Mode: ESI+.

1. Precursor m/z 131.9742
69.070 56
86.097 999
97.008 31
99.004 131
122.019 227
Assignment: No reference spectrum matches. No confident formula. tR 0.3 min.

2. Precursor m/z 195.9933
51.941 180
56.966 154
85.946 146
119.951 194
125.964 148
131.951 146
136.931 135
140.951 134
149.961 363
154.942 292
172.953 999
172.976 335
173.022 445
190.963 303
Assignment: Reads as inorganic or metal-containing ion. tR 0.3 min.

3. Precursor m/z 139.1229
56.050 77 C3H6N+ (C5H9N lost)
56.965 94
69.070 79 C5H9+ (C3H6N2 lost)
70.066 122 C4H8N+ (C4H7N lost)
83.050 218
93.070 87 C7H9+ (CH6N2 lost)
95.049 93
97.065 91
97.076 126 C5H9N2+ (C3H6 lost)
98.097 163 C6H12N+ (C2H3N lost)
111.044 94
111.092 232 C6H11N2+ (C2H4 lost)
116.972 163
139.123 999 precursor
Assignment: Tentative composition C8H15N2+. tR 0.2 min.

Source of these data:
Acquired on: Q Exactive Plus
Method: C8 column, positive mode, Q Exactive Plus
Run type: pooled QC
Project: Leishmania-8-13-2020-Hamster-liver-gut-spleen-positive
